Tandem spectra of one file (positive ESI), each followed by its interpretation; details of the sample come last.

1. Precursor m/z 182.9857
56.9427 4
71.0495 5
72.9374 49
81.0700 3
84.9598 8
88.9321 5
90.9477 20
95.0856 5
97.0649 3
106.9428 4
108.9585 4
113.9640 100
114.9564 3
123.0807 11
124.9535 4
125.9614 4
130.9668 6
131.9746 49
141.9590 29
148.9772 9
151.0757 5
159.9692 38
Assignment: Reads as inorganic or metal-containing ion. Retention 2.6 min.

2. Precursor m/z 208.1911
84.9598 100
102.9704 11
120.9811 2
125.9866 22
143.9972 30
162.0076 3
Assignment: Tentative composition C10H26NO3+. This spectrum alone may not be enough to confirm it. Much of the strong signal is not assigned to this ion. Retention 2.4 min.

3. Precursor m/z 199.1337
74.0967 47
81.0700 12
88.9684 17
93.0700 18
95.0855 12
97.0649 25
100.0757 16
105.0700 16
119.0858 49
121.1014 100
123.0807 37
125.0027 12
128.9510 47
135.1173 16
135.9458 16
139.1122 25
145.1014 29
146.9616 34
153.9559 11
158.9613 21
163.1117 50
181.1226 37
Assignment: Ion C11H19O3+, likely [M+H]+ of C11H18O3; structure open. This scan alone may not settle the call. Retention 3.0 min.
Peak assignments: 81.0700: C6H9+ loss of C5H10O3; 93.0700: C7H9+ loss of C4H10O3; 95.0855: C7H11+ loss of C4H8O3; 97.0649: C6H9O+ loss of C5H10O2; 105.0700: C8H9+ loss of C3H10O3; 119.0858: C9H11+ loss of C2H8O3; 121.1014: C9H13+ loss of C2H6O3; 123.0807: C8H11O+ loss of C3H8O2; 135.1173: C10H15+ loss of CH2O2 + H2O; 139.1122: C9H15O+ loss of C2H4O2; 145.1014: C11H13+ loss of 3 H2O; 163.1117: C11H15O+ loss of 2 H2O; 181.1226: C11H17O2+ loss of H2O

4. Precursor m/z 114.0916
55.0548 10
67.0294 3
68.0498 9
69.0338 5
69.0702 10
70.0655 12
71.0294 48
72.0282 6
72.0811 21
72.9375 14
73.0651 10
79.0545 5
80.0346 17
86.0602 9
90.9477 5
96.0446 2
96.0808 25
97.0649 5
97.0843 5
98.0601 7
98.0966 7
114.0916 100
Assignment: Ion C6H12NO+, likely [M+H]+ of C6H11NO; structure open. Retention 2.5 min.
Peak assignments: 55.0548: C4H7+ loss of C2H5NO; 68.0498: C4H6N+ loss of C2H6O; 69.0338: C4H5O+ loss of C2H7N; 69.0702: C5H9+ loss of CH3NO; 70.0655: C4H8N+ loss of C2H4O; 72.0811: C4H10N+ loss of C2H2O; 73.0651: C4H9O+ loss of C2H3N; 79.0545: C6H7+ loss of H2O + NH3; 86.0602: C4H8NO+ loss of C2H4; 96.0808: C6H10N+ loss of H2O; 97.0649: C6H9O+ loss of NH3; 98.0601: C5H8NO+ loss of CH4; 114.0916: precursor

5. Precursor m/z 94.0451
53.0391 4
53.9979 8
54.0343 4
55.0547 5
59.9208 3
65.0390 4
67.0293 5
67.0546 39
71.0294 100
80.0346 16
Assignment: Unknown. Retention 2.9 min.

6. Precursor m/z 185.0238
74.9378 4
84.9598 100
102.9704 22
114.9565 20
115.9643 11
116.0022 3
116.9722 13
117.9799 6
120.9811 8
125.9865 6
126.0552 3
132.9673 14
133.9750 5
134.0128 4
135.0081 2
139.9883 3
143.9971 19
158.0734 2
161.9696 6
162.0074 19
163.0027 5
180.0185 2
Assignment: Reads as inorganic or metal-containing ion. Retention 3.0 min.

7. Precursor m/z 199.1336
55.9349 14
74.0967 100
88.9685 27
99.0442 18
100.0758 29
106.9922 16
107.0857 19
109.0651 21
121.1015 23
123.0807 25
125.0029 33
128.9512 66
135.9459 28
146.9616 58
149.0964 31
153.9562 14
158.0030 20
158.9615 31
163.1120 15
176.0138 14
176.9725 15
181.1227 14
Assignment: Tentative composition C11H19O3+. Another ion of the same compound would help confirm this. Much of the strong signal is not assigned to this ion. Retention 2.6 min.

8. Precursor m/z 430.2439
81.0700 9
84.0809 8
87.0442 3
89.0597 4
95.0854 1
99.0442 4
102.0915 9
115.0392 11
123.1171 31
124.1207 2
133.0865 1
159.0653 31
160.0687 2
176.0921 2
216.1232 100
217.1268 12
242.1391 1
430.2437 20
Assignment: Likely COC(=O)CCC(=O)OCCN1C(C)(C)CC(OC(=O)CCC(=O)OC)CC1(C)C (C21H35NO8, [M+H]+). Likely class: Carboxylic acids and derivatives. Retention 2.6 min.
Peak assignments: 81.0700: C6H9+; 84.0809: C5H10N+ tetrahydropyridinium (piperidine type); 99.0442: C5H7O2+; 102.0915: C5H12NO+; 115.0392: C5H7O3+; 123.1171: C9H15+; 159.0653: C7H11O4+; 216.1232: C10H18NO4+; 430.2437: precursor
Chance of each structure for C21H35NO8 [M+H]+: COC(=O)CCC(=O)OCCN1C(C)(C)CC(OC(=O)CCC(=O)OC)CC1(C)C 0.78; none of these 0.22

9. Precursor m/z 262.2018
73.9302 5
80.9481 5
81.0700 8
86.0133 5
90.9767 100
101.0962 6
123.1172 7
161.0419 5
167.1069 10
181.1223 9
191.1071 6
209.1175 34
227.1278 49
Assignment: Tentative composition C13H28NO4+. This spectrum alone may not be enough to confirm it. Much of the strong signal is not assigned to this ion. Retention 2.7 min.

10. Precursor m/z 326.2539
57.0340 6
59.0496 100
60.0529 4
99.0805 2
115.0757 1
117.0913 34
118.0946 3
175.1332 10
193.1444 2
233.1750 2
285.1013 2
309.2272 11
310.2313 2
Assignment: Likely PPG (5), CC(O)COC(C)COC(C)COC(C)COC(C)CO (C15H32O6, [M+NH4]+). Likely class: Organooxygen compounds. Retention 2.8 min.
Peak assignments: 57.0340: C3H5O+; 59.0496: C3H7O+; 117.0913: C6H13O2+; 175.1332: C9H19O3+ loss of C6H17NO3; 309.2272: C15H33O6+ loss of NH3
Chance of each structure for C15H32O6 [M+NH4]+: PPG (5), CC(O)COC(C)COC(C)COC(C)COC(C)CO 0.71; OCCCOCCCOCCCOCCCOCCCO 0.09; CC(O)COCC(C)OC(C)COCC(C)OC(C)CO 0.03; none of these 0.17

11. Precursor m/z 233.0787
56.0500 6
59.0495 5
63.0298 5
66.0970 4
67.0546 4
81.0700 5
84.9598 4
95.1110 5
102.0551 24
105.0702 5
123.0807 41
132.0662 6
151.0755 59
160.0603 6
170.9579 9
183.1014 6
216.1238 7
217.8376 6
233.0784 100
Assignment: Tentative composition C11H14NaO4+. Retention 2.9 min.
Peak assignments: 59.0495: C3H7O+ loss of C8H7NaO3; 67.0546: C5H7+ loss of C6H7NaO4; 81.0700: C6H9+ loss of C5H5NaO4; 105.0702: C8H9+ loss of C3H5NaO4; 123.0807: C8H11O+ loss of C3H3NaO3; 151.0755: C9H11O2+ loss of C2H3NaO2; 233.0784: precursor
Chance of each structure for C11H14O4 [M+Na]+: COc1ccc(CCC(=O)O)cc1OC 0.32; none of these 0.68

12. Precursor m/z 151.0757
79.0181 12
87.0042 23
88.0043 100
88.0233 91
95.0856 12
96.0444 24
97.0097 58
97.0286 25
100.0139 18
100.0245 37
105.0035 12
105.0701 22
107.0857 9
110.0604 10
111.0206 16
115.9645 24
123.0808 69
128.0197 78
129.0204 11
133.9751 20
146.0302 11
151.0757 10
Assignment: Tentative composition C9H11O2+. Much of the strong signal is not assigned to this ion. Retention 2.8 min.

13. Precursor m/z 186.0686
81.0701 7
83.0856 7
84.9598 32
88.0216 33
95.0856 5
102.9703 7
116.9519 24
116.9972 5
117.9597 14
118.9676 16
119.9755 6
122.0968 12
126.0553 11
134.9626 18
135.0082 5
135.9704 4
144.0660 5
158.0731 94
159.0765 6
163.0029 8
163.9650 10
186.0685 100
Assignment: Losses from the precursor: CO to 158.0731. Fragments with one fitting formula: 122.0968 C8H12N+, 83.0856 C6H11+, 81.0701 C6H9+. Retention 2.9 min.

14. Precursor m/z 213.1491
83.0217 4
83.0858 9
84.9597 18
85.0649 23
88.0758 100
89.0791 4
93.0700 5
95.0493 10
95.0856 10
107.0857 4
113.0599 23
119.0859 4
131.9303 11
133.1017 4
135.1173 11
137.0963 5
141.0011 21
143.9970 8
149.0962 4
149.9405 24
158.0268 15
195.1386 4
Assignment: Ion C12H21O3+, likely [M+H]+ of C12H20O3; structure open. Much of the strong signal is not assigned to this ion. Retention 2.7 min.

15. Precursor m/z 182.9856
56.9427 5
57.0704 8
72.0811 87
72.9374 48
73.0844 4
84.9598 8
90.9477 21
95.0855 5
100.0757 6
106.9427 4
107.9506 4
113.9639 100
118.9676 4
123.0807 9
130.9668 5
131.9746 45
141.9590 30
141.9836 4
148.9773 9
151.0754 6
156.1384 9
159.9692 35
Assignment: Likely iron adduct ion: FeC5H7N2O2+. Retention 3.0 min.

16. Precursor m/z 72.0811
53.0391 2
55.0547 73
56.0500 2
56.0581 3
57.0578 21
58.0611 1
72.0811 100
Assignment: Tentative composition C4H10N+. Retention 2.7 min.
Peak assignments: 55.0547: C4H7+ loss of NH3; 72.0811: precursor

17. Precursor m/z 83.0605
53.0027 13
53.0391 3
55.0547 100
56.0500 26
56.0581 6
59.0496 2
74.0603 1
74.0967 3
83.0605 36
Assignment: Ion C4H7N2+, likely [M+H]+ of C4H6N2; structure open. Retention 2.4 min.

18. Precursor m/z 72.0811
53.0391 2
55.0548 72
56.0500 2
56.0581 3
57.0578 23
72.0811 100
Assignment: Ion formula C4H10N+; adduct and structure open. Retention 2.9 min.
Peak assignments: 55.0548: C4H7+ loss of NH3; 72.0811: precursor

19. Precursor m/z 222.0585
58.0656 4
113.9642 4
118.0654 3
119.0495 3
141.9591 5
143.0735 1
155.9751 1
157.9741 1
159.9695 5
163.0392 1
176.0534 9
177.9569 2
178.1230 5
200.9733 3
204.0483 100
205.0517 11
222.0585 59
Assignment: Ion C11H12NO2S+, likely [M+H]+ of C11H11NO2S; structure open. Retention 2.8 min.
Peak assignments: 58.0656: C3H8N+ loss of C8H4O2S; 176.0534: C10H10NS+ loss of CH2O2; 204.0483: C11H10NOS+ loss of H2O; 222.0585: precursor

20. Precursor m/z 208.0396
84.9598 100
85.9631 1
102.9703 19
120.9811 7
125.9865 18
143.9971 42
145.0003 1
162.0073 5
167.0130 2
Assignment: Likely calcium adduct ion: CaC7H10N3O2+. Retention 3.0 min.

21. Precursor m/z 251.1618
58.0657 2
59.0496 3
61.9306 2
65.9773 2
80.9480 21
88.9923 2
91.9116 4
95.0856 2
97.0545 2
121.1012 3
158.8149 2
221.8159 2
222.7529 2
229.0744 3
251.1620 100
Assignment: Fragments with one fitting formula: 95.0856 C7H11+, 59.0496 C3H7O+, 58.0657 C3H8N+. Retention 2.9 min.

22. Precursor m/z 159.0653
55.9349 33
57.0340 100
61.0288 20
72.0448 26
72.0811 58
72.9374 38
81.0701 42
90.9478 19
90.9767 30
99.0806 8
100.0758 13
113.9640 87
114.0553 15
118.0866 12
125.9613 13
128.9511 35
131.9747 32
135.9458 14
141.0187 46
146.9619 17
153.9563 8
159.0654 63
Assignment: Tentative composition C7H11O4+. This scan alone may not settle the call. Much of the strong signal is not assigned to this ion. Retention 2.5 min.

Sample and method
Sample origin: Mus musculus
Acquired on: Q Exactive
Sample metadata: material: blood plasma; time: 10 weeks
Dataset: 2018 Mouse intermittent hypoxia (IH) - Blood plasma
Tags: intermittent hypoxia, Blood plasma
Repository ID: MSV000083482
